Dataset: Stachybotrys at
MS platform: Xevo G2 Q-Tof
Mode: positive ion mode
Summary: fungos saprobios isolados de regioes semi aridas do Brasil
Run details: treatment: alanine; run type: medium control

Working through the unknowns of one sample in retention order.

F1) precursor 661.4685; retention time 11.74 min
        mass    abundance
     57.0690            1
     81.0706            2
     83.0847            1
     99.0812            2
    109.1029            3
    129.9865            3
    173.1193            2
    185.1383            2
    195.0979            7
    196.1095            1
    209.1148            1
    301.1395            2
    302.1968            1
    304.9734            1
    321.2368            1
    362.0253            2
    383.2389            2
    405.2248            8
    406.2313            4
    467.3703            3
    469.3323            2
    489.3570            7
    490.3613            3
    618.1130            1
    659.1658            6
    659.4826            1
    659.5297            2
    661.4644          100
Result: Ion C37H66NaO8+, likely [M+Na]+ of C37H66O8; structure open. Likely class: Glycerolipids. A better scan would help confirm this.
Fragment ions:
661.4644 = precursor
489.3570 = C30H49O5+
406.2313 = C21H35NaO6+•
405.2248 = C21H34NaO6+
321.2368 = C18H34NaO3+
301.1395 = C16H22NaO4+
209.1148 = C10H18NaO3+
196.1095 = C11H16O3+•
195.0979 = C9H16NaO3+
99.0812 = C6H11O+
83.0847 = C6H11+
81.0706 = C6H9+
57.0690 = C4H9+

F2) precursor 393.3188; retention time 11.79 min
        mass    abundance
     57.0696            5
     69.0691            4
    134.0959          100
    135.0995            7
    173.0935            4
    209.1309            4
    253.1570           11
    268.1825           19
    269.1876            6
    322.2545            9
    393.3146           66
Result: The ion is C28H41O+. A better scan would help confirm this. Some main peaks are unassigned, so the spectrum may be mixed.

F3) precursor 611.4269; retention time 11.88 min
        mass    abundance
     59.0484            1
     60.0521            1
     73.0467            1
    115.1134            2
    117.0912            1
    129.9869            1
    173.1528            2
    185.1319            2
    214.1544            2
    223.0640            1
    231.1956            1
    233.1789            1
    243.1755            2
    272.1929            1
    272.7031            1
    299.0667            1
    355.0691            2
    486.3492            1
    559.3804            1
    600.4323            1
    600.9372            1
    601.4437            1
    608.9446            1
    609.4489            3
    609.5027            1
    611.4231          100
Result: By mass alone: 117.0912 C6H13O2+, 59.0484 C3H7O+.

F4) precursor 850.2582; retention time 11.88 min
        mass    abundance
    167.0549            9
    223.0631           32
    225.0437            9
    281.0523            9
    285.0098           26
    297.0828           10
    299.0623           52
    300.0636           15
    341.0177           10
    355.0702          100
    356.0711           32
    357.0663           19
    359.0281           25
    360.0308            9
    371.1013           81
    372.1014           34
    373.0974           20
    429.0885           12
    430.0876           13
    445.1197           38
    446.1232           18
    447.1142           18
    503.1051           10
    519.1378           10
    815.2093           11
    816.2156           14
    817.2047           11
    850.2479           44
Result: Reads as siloxane background ion.

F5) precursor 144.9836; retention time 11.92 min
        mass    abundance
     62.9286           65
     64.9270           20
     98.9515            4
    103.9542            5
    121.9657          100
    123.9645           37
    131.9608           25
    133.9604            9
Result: Reads as inorganic or metal-containing ion.

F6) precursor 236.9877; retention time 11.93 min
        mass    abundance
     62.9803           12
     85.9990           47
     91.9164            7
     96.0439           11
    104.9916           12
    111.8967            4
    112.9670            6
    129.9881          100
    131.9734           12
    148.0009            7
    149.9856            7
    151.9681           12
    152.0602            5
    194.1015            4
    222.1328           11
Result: Reads as inorganic or metal-containing ion. A better scan would help confirm this.

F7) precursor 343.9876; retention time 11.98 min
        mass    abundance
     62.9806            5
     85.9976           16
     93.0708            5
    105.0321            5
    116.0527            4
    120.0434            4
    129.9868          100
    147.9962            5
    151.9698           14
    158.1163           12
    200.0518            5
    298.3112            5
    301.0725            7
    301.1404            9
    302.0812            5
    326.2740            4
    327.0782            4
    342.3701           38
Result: Reads as inorganic or metal-containing ion. A better scan would help confirm this.

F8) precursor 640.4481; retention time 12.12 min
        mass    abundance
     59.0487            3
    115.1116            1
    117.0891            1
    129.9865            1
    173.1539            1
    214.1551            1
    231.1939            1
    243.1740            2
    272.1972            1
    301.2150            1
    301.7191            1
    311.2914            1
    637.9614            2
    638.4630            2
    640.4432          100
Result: By mass alone: 173.1539 C10H21O2+, 59.0487 C3H7O+.
